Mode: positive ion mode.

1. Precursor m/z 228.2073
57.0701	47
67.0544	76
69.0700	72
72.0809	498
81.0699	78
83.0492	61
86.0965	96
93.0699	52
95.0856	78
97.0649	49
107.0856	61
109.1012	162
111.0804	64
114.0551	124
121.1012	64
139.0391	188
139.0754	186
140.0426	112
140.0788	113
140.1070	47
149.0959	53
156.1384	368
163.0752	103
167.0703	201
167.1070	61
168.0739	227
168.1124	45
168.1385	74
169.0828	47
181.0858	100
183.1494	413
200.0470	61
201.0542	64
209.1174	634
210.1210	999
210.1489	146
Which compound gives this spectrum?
The ion is C12H26N3O+. This scan alone may not settle the call. Much of the strong signal is not assigned to this ion. Observed at 3.5 min.

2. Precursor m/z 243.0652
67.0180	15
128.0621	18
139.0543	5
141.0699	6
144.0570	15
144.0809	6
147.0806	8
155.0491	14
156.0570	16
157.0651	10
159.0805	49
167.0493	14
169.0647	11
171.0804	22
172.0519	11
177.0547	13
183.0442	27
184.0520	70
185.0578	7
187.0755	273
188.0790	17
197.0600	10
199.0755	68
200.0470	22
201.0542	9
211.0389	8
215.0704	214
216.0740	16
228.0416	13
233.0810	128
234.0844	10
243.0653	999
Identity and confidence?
C14H11O4+; most likely C14H10O4 as [M+H]+. No structure assigned. Observed at 3.5 min.
Peak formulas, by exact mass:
  67.0180 = C4H3O+
  155.0491 = C11H7O+ (loss of C3H4O3)
  159.0805 = C11H11O+ (loss of C3O3)
  167.0493 = C12H7O+ (loss of C2H4O3)
  171.0804 = C12H11O+ (loss of C2O3)
  177.0547 = C10H9O3+ (loss of C4H2O)
  183.0442 = C12H7O2+ (loss of C2H4O2)
  184.0520 = C12H8O2+•
  187.0755 = C12H11O2+ (loss of C2O2)
  199.0755 = C13H11O2+ (loss of CO2)
  215.0704 = C13H11O3+ (loss of CO)
  243.0653 = C14H11O4+ precursor

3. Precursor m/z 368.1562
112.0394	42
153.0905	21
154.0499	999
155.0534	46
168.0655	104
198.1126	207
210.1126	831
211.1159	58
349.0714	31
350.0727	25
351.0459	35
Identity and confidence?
Fragments with one fitting formula: 168.0655 C8H10NO3+, 154.0499 C7H8NO3+. No formula scored well. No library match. Observed at 3.5 min.

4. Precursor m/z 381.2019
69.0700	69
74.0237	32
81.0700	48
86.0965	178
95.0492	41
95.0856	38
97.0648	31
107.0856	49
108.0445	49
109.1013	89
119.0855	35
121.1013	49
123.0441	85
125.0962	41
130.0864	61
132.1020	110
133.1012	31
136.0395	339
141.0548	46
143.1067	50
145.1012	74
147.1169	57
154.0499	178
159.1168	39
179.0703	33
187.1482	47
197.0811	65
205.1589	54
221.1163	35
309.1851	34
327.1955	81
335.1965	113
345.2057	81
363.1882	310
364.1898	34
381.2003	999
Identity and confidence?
Losses from the precursor: CH2O2 to 335.1965. Fragments with one fitting formula: 159.1168 C12H15+, 154.0499 C7H8NO3+, 147.1169 C11H15+, 145.1012 C11H13+, 143.1067 C8H15O2+, 141.0548 C7H9O3+, 133.1012 C10H13+, 132.1020 C6H14NO2+, 130.0864 C6H12NO2+, 125.0962 C8H13O+, 123.0441 C7H7O2+, 121.1013 C9H13+, 119.0855 C9H11+, 109.1013 C8H13+, 108.0445 C6H6NO+, 107.0856 C8H11+, 97.0648 C6H9O+, 95.0856 C7H11+, 95.0492 C6H7O+, 86.0965 C5H12N+, 81.0700 C6H9+, 74.0237 C2H4NO2+, 69.0700 C5H9+. No formula scored well. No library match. Observed at 3.4 min.

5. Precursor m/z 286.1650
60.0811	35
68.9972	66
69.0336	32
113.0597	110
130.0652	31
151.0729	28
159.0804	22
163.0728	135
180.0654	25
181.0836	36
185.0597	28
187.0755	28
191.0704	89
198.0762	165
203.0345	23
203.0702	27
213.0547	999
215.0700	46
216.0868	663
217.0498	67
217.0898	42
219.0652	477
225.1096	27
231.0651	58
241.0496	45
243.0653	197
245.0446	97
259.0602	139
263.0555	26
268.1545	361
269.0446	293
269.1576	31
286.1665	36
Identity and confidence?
The ion is C14H24NO5+. This scan alone may not settle the call. Much of the strong signal is not assigned to this ion. Observed at 3.6 min.

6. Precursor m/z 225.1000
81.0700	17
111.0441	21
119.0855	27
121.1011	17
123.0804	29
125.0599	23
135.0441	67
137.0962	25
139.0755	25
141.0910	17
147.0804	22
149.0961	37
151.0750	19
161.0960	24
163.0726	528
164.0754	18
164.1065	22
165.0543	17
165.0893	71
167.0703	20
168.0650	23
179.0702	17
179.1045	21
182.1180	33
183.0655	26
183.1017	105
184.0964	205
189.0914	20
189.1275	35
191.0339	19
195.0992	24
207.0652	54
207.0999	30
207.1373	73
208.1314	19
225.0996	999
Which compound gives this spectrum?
Fragments with one fitting formula: 149.0961 C10H13O+, 123.0804 C8H11O+, 119.0855 C9H11+. No formula scored well. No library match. Observed at 3.5 min.

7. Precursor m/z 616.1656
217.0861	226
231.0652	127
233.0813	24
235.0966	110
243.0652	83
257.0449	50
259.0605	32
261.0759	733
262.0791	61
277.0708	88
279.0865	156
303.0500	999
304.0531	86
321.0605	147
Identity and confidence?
C29H30NO14+; most likely C29H26O14 as [M+NH4]+. No structure assigned. This scan alone may not settle the call. Observed at 3.5 min.
Peak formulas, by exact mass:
  217.0861 = C13H13O3+
  231.0652 = C13H11O4+
  235.0966 = C13H15O4+
  243.0652 = C14H11O4+
  257.0449 = C14H9O5+
  261.0759 = C14H13O5+
  277.0708 = C14H13O6+
  279.0865 = C14H15O6+
  303.0500 = C15H11O7+
  321.0605 = C15H13O8+

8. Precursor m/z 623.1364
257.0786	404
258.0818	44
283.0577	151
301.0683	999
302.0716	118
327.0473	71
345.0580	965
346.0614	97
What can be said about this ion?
Tentative composition C29H28NaO14+. This ion alone may not settle the call. Observed at 3.5 min.
Peak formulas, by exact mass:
  257.0786 = C13H14NaO4+
  283.0577 = C14H12NaO5+
  301.0683 = C14H14NaO6+
  327.0473 = C15H12NaO7+
  345.0580 = C15H14NaO8+

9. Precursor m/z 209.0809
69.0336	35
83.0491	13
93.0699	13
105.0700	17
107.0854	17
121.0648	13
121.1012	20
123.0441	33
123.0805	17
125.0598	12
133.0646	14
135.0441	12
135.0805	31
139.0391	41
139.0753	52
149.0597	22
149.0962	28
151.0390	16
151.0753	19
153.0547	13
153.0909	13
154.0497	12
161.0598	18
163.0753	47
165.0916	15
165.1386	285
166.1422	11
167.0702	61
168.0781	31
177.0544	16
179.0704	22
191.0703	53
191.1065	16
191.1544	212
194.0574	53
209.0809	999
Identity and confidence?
The ion is C11H13O4+. Observed at 3.5 min.

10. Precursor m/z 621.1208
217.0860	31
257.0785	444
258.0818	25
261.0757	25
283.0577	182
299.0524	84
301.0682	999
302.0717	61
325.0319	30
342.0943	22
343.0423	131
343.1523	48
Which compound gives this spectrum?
Tentative composition C29H26NaO14+. This ion alone may not settle the call. Observed at 3.5 min.
Peak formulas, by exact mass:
  257.0785 = C13H14NaO4+
  283.0577 = C14H12NaO5+
  299.0524 = C14H12NaO6+
  301.0682 = C14H14NaO6+
  343.0423 = C15H12NaO8+

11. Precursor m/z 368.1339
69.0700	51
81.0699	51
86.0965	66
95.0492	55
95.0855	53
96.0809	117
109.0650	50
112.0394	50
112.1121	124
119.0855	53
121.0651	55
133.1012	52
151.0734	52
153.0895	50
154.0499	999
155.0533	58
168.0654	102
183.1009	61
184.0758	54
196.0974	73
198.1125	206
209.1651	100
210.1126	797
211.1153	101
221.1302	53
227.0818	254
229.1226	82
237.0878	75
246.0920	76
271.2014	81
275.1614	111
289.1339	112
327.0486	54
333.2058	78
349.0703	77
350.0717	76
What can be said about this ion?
Tentative composition C17H22NO8+. This scan alone may not settle the call. Observed at 3.5 min.
Peak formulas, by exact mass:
  69.0700 = C5H9+
  81.0699 = C6H9+
  95.0492 = C6H7O+
  95.0855 = C7H11+
  109.0650 = C7H9O+
  119.0855 = C9H11+
  121.0651 = C8H9O+
  133.1012 = C10H13+
  154.0499 = C7H8NO3+
  168.0654 = C8H10NO3+
  183.1009 = C10H15O3+
  184.0758 = C12H10NO+
  196.0974 = C10H14NO3+
  198.1125 = C10H16NO3+
  210.1126 = C11H16NO3+
  229.1226 = C15H17O2+

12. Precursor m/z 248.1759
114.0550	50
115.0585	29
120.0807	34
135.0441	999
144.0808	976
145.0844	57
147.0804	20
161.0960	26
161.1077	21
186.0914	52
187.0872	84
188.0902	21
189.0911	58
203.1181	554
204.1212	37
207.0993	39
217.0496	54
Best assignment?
The ion is C14H22N3O+. Likely class: Indoles and derivatives. Observed at 3.5 min.
Peak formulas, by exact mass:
  144.0808 = C10H10N+
  203.1181 = C12H15N2O+ (loss of C2H7N)

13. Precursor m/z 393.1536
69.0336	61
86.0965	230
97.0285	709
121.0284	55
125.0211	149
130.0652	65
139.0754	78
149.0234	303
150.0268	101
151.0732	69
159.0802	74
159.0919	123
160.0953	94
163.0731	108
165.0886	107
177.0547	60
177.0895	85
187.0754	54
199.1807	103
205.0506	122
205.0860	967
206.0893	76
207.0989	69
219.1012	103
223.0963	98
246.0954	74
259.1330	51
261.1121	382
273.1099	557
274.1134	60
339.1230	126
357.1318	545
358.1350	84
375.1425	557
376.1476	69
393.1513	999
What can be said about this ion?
Losses from the precursor: H2O to 375.1425, 2 H2O to 357.1318, 3 H2O to 339.1230, C5H8O4 to 261.1121. Fragments with one fitting formula: 159.0919 C10H11N2+, 130.0652 C9H8N+, 97.0285 C5H5O2+, 86.0965 C5H12N+, 69.0336 C4H5O+. Tentative formulas, best first: C14H26N4O7P+ (89% of fragment height); C19H22N4NaO4+ (93% of fragment height). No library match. Observed at 3.5 min.

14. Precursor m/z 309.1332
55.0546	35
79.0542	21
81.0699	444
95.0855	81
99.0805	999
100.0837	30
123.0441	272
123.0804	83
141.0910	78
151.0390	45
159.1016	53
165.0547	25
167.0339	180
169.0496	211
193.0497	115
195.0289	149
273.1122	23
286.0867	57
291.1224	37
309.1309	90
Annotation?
[M+H]+ of C16H20O6; best candidate, uncertain: 11-Hydroxycurvularin, CC1CCCC(O)CC(=O)c2c(O)cc(O)cc2CC(=O)O1. Observed at 3.4 min.
Peak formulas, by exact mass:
  81.0699 = C6H9+
  95.0855 = C7H11+
  99.0805 = C6H11O+
  123.0441 = C7H7O2+
  123.0804 = C8H11O+
  141.0910 = C8H13O2+
  151.0390 = C8H7O3+
  159.1016 = C8H15O3+
  167.0339 = C8H7O4+
  169.0496 = C8H9O4+
  193.0497 = C10H9O4+
  195.0289 = C9H7O5+
  309.1309 = C16H21O6+ precursor
Chance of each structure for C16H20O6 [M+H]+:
  11-Hydroxycurvularin, CC1CCCC(O)CC(=O)c2c(O)cc(O)cc2CC(=O)O1 (68%)
  Curvulone C, CC1CCCC(CC(=O)c2c(O)cc(O)cc2CC(=O)O)O1 (9%)
  Sumalactone D, CC(O)C1CCCCC(=O)c2c(O)cc(O)cc2CC(=O)O1 (4%)
  not listed (19%)

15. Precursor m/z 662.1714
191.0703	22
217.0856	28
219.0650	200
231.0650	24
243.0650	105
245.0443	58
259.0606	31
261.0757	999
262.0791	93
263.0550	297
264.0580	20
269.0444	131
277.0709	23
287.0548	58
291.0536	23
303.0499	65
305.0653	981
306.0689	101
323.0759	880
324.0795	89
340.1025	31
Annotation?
C30H32NO16+; most likely C15H14O8 as [2M+NH4]+. No structure assigned. This ion alone may not settle the call. Observed at 3.5 min.
Peak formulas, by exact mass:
  219.0650 = C12H11O4+
  243.0650 = C14H11O4+
  245.0443 = C13H9O5+
  261.0757 = C14H13O5+
  263.0550 = C13H11O6+
  269.0444 = C15H9O5+
  287.0548 = C15H11O6+
  303.0499 = C15H11O7+
  305.0653 = C15H13O7+
  323.0759 = C15H15O8+

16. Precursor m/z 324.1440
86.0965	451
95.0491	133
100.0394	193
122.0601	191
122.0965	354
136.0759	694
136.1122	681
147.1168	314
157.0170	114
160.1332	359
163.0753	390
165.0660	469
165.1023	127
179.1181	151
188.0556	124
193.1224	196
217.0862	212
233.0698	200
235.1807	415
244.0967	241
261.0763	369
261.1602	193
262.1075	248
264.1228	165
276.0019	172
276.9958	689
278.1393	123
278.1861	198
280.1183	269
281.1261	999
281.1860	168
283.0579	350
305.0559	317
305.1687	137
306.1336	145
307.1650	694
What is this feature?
Tentative composition C16H22NO6+. Observed at 3.5 min.
Peak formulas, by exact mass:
  86.0965 = C5H12N+
  95.0491 = C6H7O+
  100.0394 = C4H6NO2+
  122.0601 = C7H8NO+
  122.0965 = C8H12N+
  136.0759 = C8H10NO+
  136.1122 = C9H14N+
  147.1168 = C11H15+
  160.1332 = C8H18NO2+
  163.0753 = C10H11O2+
  188.0556 = C7H10NO5+
  193.1224 = C12H17O2+
  217.0862 = C13H13O3+
  244.0967 = C14H14NO3+ (loss of C2H8O3)
  261.0763 = C14H13O5+ (loss of C2H9NO)
  262.1075 = C14H16NO4+ (loss of C2H6O2)
  264.1228 = C14H18NO4+ (loss of C2H4O2)
  278.1393 = C15H20NO4+ (loss of CH2O2)
  280.1183 = C14H18NO5+ (loss of C2H4O)
  281.1261 = C14H19NO5+•
  306.1336 = C16H20NO5+ (loss of H2O)

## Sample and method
Instrument: Q Exactive
This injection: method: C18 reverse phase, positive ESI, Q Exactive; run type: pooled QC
Dataset: Chemical and Genetic Fungal Diversity
Tags: LCMS, ALTERNARIA
